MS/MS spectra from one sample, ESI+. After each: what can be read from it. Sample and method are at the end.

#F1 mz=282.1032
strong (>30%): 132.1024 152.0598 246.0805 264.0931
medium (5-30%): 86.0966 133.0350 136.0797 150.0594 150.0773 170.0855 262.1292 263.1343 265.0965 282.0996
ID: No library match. No formula scored well. Losses from the precursor: H2O to 264.0931, 2 H2O to 246.0805, C5H8O4 to 150.0594. Small ions: 86.0966 C5H12N+. Commonly read as 86.0966 (leucine or isoleucine immonium), though other structures fit. RT 33 s.

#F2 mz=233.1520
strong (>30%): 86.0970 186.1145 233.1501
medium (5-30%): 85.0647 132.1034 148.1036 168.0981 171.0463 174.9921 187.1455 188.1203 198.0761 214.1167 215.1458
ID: Ion C10H21N2O4+, likely [M+H]+ of C10H20N2O4; structure open. A better scan would help confirm this. (p = 0.75). RT 34 s.
Assigned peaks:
233.1501 = C10H21N2O4+ (precursor)
187.1455 = C9H19N2O2+
186.1145 = C9H16NO3+
132.1034 = C6H14NO2+
86.0970 = C5H12N+
85.0647 = C5H9O+

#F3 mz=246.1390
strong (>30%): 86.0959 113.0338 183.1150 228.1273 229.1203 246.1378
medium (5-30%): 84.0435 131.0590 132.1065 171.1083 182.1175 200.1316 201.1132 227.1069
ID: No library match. No formula scored well. Losses from the precursor: H2O to 228.1273, C2H5NO2 to 171.1083. RT 34 s.

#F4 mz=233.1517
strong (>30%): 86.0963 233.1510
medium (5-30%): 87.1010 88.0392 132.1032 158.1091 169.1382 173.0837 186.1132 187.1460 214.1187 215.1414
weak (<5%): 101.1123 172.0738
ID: Best ion formula, uncertain: C10H21N2O4+. (p = 0.59). RT 34 s.
Assigned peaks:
233.1510 = C10H21N2O4+ (precursor)
215.1414 = C10H19N2O3+
187.1460 = C9H19N2O2+
186.1132 = C9H16NO3+
132.1032 = C6H14NO2+
88.0392 = C3H6NO2+
86.0963 = C5H12N+

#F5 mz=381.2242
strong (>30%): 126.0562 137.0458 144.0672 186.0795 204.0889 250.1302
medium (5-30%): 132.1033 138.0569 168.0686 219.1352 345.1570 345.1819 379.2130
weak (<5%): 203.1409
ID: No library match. Ranked ion formulas (unconfirmed): C16H33N2O8+ 0.13. RT 35 s.

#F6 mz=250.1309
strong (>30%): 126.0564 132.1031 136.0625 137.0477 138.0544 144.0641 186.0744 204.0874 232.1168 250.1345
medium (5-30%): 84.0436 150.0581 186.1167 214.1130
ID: [M+H]+ of C10H19NO6; best candidate, uncertain: CCOC1OC(CO)C(O)C(O)C1NC(C)=O. (p = 0.60). RT 35 s.
Assigned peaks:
232.1168 = C10H18NO5+
204.0874 = C8H14NO5+
138.0544 = C7H8NO2+
136.0625 = C4H10NO4+
132.1031 = C6H14NO2+
126.0564 = C6H8NO2+
84.0436 = C4H6NO+
Structure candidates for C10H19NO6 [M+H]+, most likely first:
CCOC1OC(CO)C(O)C(O)C1NC(C)=O 0.60
COC1OC(CO)C(O)C(OC)C1NC(C)=O 0.04
not listed 0.36

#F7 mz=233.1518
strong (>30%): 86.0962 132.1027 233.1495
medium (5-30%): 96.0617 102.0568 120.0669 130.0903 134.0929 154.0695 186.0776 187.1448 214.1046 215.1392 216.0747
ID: Ion C10H21N2O4+, likely [M+H]+ of C10H20N2O4; structure open. (p = 0.82). RT 36 s.
Assigned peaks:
233.1495 = C10H21N2O4+ (precursor)
215.1392 = C10H19N2O3+
187.1448 = C9H19N2O2+
132.1027 = C6H14NO2+
120.0669 = C4H10NO3+
102.0568 = C4H8NO2+
86.0962 = C5H12N+

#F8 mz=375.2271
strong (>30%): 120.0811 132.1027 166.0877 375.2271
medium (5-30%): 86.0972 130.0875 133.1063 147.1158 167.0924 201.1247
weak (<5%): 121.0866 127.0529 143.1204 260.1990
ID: Best ion formula, uncertain: C21H31N2O4+. A better scan would help confirm this. (p = 0.74). RT 37 s.
Assigned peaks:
375.2271 = C21H31N2O4+ (precursor)
201.1247 = C9H17N2O3+
166.0877 = C9H12NO2+
147.1158 = C11H15+
132.1027 = C6H14NO2+
130.0875 = C6H12NO2+
120.0811 = C8H10N+
86.0972 = C5H12N+

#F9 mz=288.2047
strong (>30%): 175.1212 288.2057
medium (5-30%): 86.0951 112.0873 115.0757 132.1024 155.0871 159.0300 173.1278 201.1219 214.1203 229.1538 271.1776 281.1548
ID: Ion C12H26N5O3+, likely [M+H]+ of C12H25N5O3; structure open. Likely class: Carboxylic acids and derivatives. A better scan would help confirm this. (p = 0.89). RT 37 s.
Assigned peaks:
288.2057 = C12H26N5O3+ (precursor)
271.1776 = C12H23N4O3+
214.1203 = C9H16N3O3+
132.1024 = C6H14NO2+
115.0757 = C6H11O2+
112.0873 = C5H10N3+
86.0951 = C5H12N+

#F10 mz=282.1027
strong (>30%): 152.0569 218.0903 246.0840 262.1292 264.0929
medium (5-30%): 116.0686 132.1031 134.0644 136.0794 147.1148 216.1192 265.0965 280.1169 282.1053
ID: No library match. No formula scored well. Losses from the precursor: H2O to 264.0929. RT 37 s.

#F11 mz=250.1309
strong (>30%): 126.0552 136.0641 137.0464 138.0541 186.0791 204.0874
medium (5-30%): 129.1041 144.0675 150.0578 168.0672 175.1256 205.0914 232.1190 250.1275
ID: Ion formula C10H20NO6+; adduct and structure open. (p = 0.95). RT 38 s.
Assigned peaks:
250.1275 = C10H20NO6+ (precursor)
232.1190 = C10H18NO5+
204.0874 = C8H14NO5+
168.0672 = C8H10NO3+
144.0675 = C6H10NO3+
138.0541 = C7H8NO2+
137.0464 = C4H9O5+
126.0552 = C6H8NO2+

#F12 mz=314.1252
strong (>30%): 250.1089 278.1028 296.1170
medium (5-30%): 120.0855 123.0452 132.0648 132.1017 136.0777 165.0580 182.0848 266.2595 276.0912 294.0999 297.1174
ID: Best ion formula, uncertain: C14H20NO7+. A better scan would help confirm this. (p = 0.78). RT 39 s.
Assigned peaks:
296.1170 = C14H18NO6+
278.1028 = C14H16NO5+
250.1089 = C13H16NO4+
136.0777 = C8H10NO+
132.1017 = C6H14NO2+
132.0648 = C5H10NO3+
123.0452 = C7H7O2+

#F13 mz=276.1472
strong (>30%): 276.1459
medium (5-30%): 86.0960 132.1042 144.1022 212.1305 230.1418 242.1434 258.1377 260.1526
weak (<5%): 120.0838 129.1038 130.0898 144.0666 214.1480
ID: Best ion formula, uncertain: C12H22NO6+. A better scan would help confirm this. RT 40 s.

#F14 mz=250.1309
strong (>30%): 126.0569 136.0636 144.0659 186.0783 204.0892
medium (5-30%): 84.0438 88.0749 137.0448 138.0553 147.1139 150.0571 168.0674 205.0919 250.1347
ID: [M+H]+ of C10H19NO6; best candidate, uncertain: CCOC1OC(CO)C(O)C(O)C1NC(C)=O. Likely class: Organooxygen compounds. (p = 0.63). RT 40 s.
Assigned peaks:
204.0892 = C8H14NO5+
186.0783 = C8H12NO4+
168.0674 = C8H10NO3+
150.0571 = C8H8NO2+
144.0659 = C6H10NO3+
138.0553 = C7H8NO2+
137.0448 = C4H9O5+
126.0569 = C6H8NO2+
88.0749 = C4H10NO+
84.0438 = C4H6NO+
Structure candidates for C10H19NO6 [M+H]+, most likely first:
CCOC1OC(CO)C(O)C(O)C1NC(C)=O 0.63
COC1OC(CO)C(O)C(OC)C1NC(C)=O 0.04
not listed 0.33

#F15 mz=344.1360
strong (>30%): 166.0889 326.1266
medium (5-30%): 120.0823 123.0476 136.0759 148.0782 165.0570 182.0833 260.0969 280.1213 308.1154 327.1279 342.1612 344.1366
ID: Ion C15H22NO8+, likely [M+H]+ of C15H21NO8; structure open. A better scan would help confirm this. (p = 0.93). RT 40 s.
Assigned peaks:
344.1366 = C15H22NO8+ (precursor)
326.1266 = C15H20NO7+
308.1154 = C15H18NO6+
280.1213 = C14H18NO5+
182.0833 = C9H12NO3+
136.0759 = C8H10NO+
120.0823 = C8H10N+
Structure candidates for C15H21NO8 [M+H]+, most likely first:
N-(1-deoxy-fructopyranos-1-yl)-tyrosine betaine, O=C(O)C(Cc1ccc(O)cc1)NCC1(O)OCC(O)C(O)C1O 0.23
N-Fructosyl tyrosine, O=C(O)C(Cc1ccc(O)cc1)NCC1(O)OC(CO)C(O)C1O 0.15
not listed 0.62

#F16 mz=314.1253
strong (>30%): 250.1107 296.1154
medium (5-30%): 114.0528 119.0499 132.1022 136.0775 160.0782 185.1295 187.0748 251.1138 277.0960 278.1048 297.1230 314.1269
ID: Best ion formula, uncertain: C15H16N5O3+. (p = 0.57). RT 40 s.
Assigned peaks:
314.1269 = C15H16N5O3+ (precursor)
296.1154 = C15H14N5O2+
278.1048 = C15H12N5O+
250.1107 = C14H12N5+
136.0775 = C8H10NO+
119.0499 = C8H7O+

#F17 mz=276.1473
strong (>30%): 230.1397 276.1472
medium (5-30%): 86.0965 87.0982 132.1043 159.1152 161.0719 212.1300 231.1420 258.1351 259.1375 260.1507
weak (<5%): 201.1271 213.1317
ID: Best ion formula, uncertain: C12H22NO6+. A better scan would help confirm this. (p = 0.75). RT 41 s.
Assigned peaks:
276.1472 = C12H22NO6+ (precursor)
258.1351 = C12H20NO5+
230.1397 = C11H20NO4+
212.1300 = C11H18NO3+
86.0965 = C5H12N+

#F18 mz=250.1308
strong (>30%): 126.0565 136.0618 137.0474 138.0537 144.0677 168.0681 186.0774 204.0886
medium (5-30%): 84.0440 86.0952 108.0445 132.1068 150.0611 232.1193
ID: [M+H]+ of C10H19NO6; best candidate, uncertain: CCOC1OC(CO)C(O)C(O)C1NC(C)=O. (p = 0.62). RT 41 s.
Assigned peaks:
232.1193 = C10H18NO5+
204.0886 = C8H14NO5+
186.0774 = C8H12NO4+
144.0677 = C6H10NO3+
136.0618 = C4H10NO4+
126.0565 = C6H8NO2+
108.0445 = C6H6NO+
86.0952 = C5H12N+
84.0440 = C4H6NO+
Structure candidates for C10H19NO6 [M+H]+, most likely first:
CCOC1OC(CO)C(O)C(O)C1NC(C)=O 0.62
COC1OC(CO)C(O)C(OC)C1NC(C)=O 0.04
not listed 0.34

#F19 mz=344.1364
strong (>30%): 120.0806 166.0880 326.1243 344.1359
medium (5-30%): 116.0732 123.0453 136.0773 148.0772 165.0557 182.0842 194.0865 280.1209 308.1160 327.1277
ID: Ion formula C15H22NO8+; adduct and structure open. A better scan would help confirm this. (p = 0.94). RT 41 s.
Assigned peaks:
344.1359 = C15H22NO8+ (precursor)
326.1243 = C15H20NO7+
308.1160 = C15H18NO6+
280.1209 = C14H18NO5+
166.0880 = C9H12NO2+
165.0557 = C9H9O3+
148.0772 = C9H10NO+
136.0773 = C8H10NO+
123.0453 = C7H7O2+
120.0806 = C8H10N+

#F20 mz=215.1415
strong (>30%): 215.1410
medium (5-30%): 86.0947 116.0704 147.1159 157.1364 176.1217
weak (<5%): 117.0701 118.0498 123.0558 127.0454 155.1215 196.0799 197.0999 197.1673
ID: Best ion formula, uncertain: C10H19N2O3+. A better scan would help confirm this. RT 41 s.

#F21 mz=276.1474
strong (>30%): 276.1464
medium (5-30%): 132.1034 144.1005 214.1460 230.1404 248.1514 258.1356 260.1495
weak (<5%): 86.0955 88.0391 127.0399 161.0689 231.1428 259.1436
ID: Best ion formula, uncertain: C12H22NO6+. A better scan would help confirm this. (p = 0.70). RT 42 s.
Assigned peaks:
276.1464 = C12H22NO6+ (precursor)
258.1356 = C12H20NO5+
248.1514 = C11H22NO5+
230.1404 = C11H20NO4+
214.1460 = C11H20NO3+
132.1034 = C6H14NO2+
127.0399 = C6H7O3+
88.0391 = C3H6NO2+
86.0955 = C5H12N+

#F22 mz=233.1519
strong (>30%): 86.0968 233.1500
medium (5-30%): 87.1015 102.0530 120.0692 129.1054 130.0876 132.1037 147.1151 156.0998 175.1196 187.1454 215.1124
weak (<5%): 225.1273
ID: Ion C10H21N2O4+, likely [M+H]+ of C10H20N2O4; structure open. Likely class: Carboxylic acids and derivatives. (p = 0.81). RT 42 s.
Assigned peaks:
233.1500 = C10H21N2O4+ (precursor)
187.1454 = C9H19N2O2+
132.1037 = C6H14NO2+
130.0876 = C6H12NO2+
86.0968 = C5H12N+

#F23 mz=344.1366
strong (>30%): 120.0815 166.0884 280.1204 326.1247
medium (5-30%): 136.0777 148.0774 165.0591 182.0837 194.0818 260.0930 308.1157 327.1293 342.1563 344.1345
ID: Ion C15H22NO8+, likely [M+H]+ of C15H21NO8; structure open. A better scan would help confirm this. (p = 0.93). RT 42 s.
Assigned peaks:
344.1345 = C15H22NO8+ (precursor)
326.1247 = C15H20NO7+
308.1157 = C15H18NO6+
280.1204 = C14H18NO5+
260.0930 = C14H14NO4+
194.0818 = C10H12NO3+
182.0837 = C9H12NO3+
166.0884 = C9H12NO2+
148.0774 = C9H10NO+
136.0777 = C8H10NO+
120.0815 = C8H10N+
Structure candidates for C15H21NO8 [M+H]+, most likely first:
N-(1-deoxy-fructopyranos-1-yl)-tyrosine betaine, O=C(O)C(Cc1ccc(O)cc1)NCC1(O)OCC(O)C(O)C1O 0.23
N-Fructosyl tyrosine, O=C(O)C(Cc1ccc(O)cc1)NCC1(O)OC(CO)C(O)C1O 0.15
not listed 0.62

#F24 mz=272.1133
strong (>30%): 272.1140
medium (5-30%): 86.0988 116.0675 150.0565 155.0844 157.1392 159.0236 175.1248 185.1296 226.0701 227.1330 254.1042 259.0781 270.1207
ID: Best ion formula, uncertain: C10H19NNaO6+. This ion alone may not settle the call. RT 43 s.

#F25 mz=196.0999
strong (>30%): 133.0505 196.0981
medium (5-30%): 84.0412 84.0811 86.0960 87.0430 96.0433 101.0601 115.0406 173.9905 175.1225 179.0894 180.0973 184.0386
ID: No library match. No formula scored well. Small ions: 86.0960 C5H12N+. Commonly read as 86.0960 (leucine or isoleucine immonium), though other structures fit. RT 43 s.

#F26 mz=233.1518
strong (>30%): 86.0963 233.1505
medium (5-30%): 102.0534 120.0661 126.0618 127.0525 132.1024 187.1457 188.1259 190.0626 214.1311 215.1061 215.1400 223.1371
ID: Ion C10H21N2O4+, likely [M+H]+ of C10H20N2O4; structure open. Likely class: Carboxylic acids and derivatives. (p = 0.80). RT 44 s.
Assigned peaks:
233.1505 = C10H21N2O4+ (precursor)
215.1400 = C10H19N2O3+
187.1457 = C9H19N2O2+
132.1024 = C6H14NO2+
120.0661 = C4H10NO3+
86.0963 = C5H12N+

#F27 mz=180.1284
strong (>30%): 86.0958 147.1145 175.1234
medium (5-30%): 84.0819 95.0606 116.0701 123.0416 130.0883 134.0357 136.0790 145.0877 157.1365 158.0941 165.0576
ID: Best ion formula, uncertain: C6H19N3OP+. A better scan would help confirm this. RT 44 s.

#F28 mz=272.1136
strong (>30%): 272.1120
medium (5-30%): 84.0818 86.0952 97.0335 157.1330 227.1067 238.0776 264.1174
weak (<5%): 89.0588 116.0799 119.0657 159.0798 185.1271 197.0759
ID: Best ion formula, uncertain: C10H19NNaO6+. This ion alone may not settle the call. RT 44 s.

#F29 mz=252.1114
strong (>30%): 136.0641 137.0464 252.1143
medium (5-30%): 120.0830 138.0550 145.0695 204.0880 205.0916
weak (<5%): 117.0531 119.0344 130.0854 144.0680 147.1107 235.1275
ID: [M+H]+ of C10H13N5O3; best candidate, uncertain: Deoxyadenosine, Nc1ncnc2c1ncn2C1CC(O)C(CO)O1. (p = 0.51). RT 45 s.
Assigned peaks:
204.0880 = C9H10N5O+
138.0550 = C7H8NO2+
137.0464 = C5H5N4O+
119.0344 = C5H3N4+
Structure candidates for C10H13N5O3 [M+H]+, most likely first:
Deoxyadenosine, Nc1ncnc2c1ncn2C1CC(O)C(CO)O1 0.51
cordycepin, Nc1ncnc2c1ncn2C1OC(CO)CC1O 0.10
5'-deoxyadenosine, CC1OC(n2cnc3c(N)ncnc32)C(O)C1O 0.07
not listed 0.32

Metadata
Organism or sample type: Mus musculus
Instrument: maXis
Preparation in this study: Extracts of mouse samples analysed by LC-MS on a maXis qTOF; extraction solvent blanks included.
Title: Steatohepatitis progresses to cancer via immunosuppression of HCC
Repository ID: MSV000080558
